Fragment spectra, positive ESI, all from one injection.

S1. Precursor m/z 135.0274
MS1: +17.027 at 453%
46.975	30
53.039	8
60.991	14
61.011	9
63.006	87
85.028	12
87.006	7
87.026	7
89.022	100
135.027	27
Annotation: Losses from the precursor: CH2O2 to 89.022. By mass alone: 85.028 C4H5O2+. No formula scored well. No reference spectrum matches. It comes off at 362 s. Energy setting: 50.

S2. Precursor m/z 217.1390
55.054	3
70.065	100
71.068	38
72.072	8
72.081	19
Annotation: No formula scored well. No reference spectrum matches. The spectrum may be mixed. It comes off at 352 s. Energy setting: 50.

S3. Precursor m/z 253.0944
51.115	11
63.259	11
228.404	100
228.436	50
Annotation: The ion is C10H18KN2O3+. Another ion of the same compound would help confirm this. Much of the strong signal is not assigned to this ion. It comes off at 354 s. Energy setting: 50.

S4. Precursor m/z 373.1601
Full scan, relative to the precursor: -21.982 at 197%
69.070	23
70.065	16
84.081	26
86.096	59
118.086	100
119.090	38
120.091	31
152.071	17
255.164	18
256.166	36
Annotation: By mass alone: 152.071 C8H10NO2+, 118.086 C5H12NO2+, 86.096 C5H12N+, 84.081 C5H10N+, 70.065 C4H8N+, 69.070 C5H9+. Possible markers: 86.096 (leucine or isoleucine immonium), 84.081 (lysine or pipecolate immonium), 70.065 (proline immonium). No formula scored well. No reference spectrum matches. It comes off at 347 s. Energy setting: 50.

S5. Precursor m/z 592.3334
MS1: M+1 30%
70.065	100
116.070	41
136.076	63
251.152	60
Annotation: Best ion formula, uncertain: C29H46N5O8+. It comes off at 350 s. Energy setting: 50.
Candidates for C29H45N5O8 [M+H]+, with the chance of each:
- 0.40 Gluten exorphin C, CCC(C)C(NC(=O)C1CCCN1C(=O)C(N)Cc1ccc(O)cc1)C(=O)NC(CO)C(=O)NC(CC(C)C)C(=O)O
- 0.60 none of these
Fragment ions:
- m/z 70.065 C4H8N+
- m/z 116.070 C5H10NO2+
- m/z 136.076 C8H10NO+
- m/z 251.152 C14H21NO3+•

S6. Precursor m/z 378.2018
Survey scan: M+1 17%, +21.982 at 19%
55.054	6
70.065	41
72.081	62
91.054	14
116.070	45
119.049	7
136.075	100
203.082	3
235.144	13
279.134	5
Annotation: [M+H]+ of C19H27N3O5; a weak lead is Val-Tyr-Pro, CC(C)C(N)C(=O)NC(Cc1ccc(O)cc1)C(=O)N1CCCC1C(=O)O or something close to it. Likely class: Carboxylic acids and derivatives. It comes off at 365 s. Energy setting: 50.
Candidates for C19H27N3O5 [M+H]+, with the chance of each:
- 0.52 Val-Tyr-Pro, CC(C)C(N)C(=O)NC(Cc1ccc(O)cc1)C(=O)N1CCCC1C(=O)O
- 0.05 Tyr-Val-Pro, CC(C)C(NC(=O)C(N)Cc1ccc(O)cc1)C(=O)N1CCCC1C(=O)O
- 0.43 none of these
Fragment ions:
- m/z 55.054 C4H7+
- m/z 70.065 C4H8N+
- m/z 72.081 C4H10N+
- m/z 91.054 C7H7+
- m/z 116.070 C5H10NO2+
- m/z 119.049 C8H7O+
- m/z 136.075 C8H10NO+
- m/z 235.144 C13H19N2O2+
- m/z 279.134 C14H19N2O4+ (loss of C5H9NO)

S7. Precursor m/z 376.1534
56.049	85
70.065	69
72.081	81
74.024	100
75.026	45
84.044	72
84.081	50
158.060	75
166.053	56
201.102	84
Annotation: Best ion formula, uncertain: C15H26N3O6S+. It comes off at 364 s. Energy setting: 50.
Candidates, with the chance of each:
- 0.09 CC(C)C(NC(=O)C(N)CCC(=O)O)C(=O)NC(CCS(C)=O)C(=O)O as [M+H-H2O]+ (in silico)
- 0.07 CC(C)C(NC(=O)C1CCC(=O)N1)C(=O)NC(CCS(C)=O)C(=O)O as [M+H]+ (in silico)
- 0.84 none of these
Fragment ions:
- m/z 56.049 C3H6N+
- m/z 70.065 C4H8N+
- m/z 72.081 C4H10N+
- m/z 74.024 C2H4NO2+
- m/z 84.044 C4H6NO+
- m/z 84.081 C5H10N+
- m/z 158.060 C10H8NO+
- m/z 166.053 C5H12NO3S+
- m/z 201.102 C12H13N2O+

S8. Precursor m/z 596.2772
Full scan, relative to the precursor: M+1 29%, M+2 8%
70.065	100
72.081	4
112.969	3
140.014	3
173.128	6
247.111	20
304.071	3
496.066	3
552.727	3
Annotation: By mass alone: 173.128 C8H17N2O2+, 70.065 C4H8N+. Possible markers: 70.065 (proline immonium). No formula scored well. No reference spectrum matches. It comes off at 362 s. Energy setting: 50.

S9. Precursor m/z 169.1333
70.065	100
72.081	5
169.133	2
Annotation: The ion is C9H17N2O+. It comes off at 349 s. Energy setting: 50.
Fragment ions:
- m/z 70.065 C4H8N+ (loss of C5H9NO)
- m/z 72.081 C4H10N+ (loss of C5H7NO)
- m/z 169.133 C9H17N2O+ (precursor)

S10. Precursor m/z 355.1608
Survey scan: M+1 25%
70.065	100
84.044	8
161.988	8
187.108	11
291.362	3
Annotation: Ion C15H23N4O6+, likely [M+H]+ of C15H22N4O6; structure open. It comes off at 363 s. Energy setting: 50.
Candidates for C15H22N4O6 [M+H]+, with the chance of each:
- 0.14 CC(NC(=O)C1CCCN1C(=O)CNC(=O)C1CCC(=O)N1)C(=O)O (in silico)
- 0.04 Pglu-glu-pro-amide, NC(=O)C1CCCN1C(=O)C(CCC(=O)O)NC(=O)C1CCC(=O)N1
- 0.82 none of these
Fragment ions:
- m/z 70.065 C4H8N+
- m/z 84.044 C4H6NO+
- m/z 187.108 C8H15N2O3+

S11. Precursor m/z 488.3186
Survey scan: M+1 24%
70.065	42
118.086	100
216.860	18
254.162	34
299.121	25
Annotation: By mass alone: 118.086 C5H12NO2+, 70.065 C4H8N+. Possible markers: 70.065 (proline immonium). No formula scored well. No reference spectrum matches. It comes off at 346 s. Energy setting: 50.

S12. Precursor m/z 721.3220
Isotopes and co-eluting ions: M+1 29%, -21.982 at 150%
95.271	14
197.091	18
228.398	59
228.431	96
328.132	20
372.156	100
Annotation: The ion is C28H54N6NaO10S2+. This scan alone may not settle the call. Much of the strong signal is not assigned to this ion. It comes off at 367 s. Energy setting: 50.

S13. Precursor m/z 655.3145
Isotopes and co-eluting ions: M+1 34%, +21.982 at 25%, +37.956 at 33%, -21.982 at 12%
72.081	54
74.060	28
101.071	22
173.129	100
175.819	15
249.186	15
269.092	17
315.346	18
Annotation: By mass alone: 101.071 C4H9N2O+, 74.060 C3H8NO+, 72.081 C4H10N+. No formula scored well. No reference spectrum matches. It comes off at 363 s. Energy setting: 50.

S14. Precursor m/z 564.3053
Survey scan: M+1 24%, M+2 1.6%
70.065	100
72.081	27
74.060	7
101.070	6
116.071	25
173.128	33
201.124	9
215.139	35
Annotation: By mass alone: 173.128 C8H17N2O2+, 116.071 C5H10NO2+, 101.070 C4H9N2O+, 74.060 C3H8NO+, 72.081 C4H10N+, 70.065 C4H8N+. Possible markers: 70.065 (proline immonium). Formula candidates: C32H42N3O6+ (score 0.11, explains 100%). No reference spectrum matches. It comes off at 362 s. Energy setting: 50.

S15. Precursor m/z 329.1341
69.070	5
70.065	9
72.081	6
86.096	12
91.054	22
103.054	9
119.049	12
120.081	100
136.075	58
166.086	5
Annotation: Formula candidates: C14H21N2O7+ (score 0.63, explains 83%). If right, neutral C14H20N2O7, [M+H]+. Under C14H21N2O7+: peaks explained: 166.086 C9H12NO2+, 136.075 C8H10NO+, 120.081 C8H10N+, 119.049 C8H7O+, 103.054 C8H7+, 91.054 C7H7+, 86.096 C5H12N+, 72.081 C4H10N+, 70.065 C4H8N+, 69.070 C5H9+. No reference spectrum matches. The spectrum may be mixed. It comes off at 351 s. Energy setting: 50.

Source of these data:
Acquired on: Thermo Orbitrap Exploris 240
Run type: pooled QC
Run details: material: Bacterial cells
Title: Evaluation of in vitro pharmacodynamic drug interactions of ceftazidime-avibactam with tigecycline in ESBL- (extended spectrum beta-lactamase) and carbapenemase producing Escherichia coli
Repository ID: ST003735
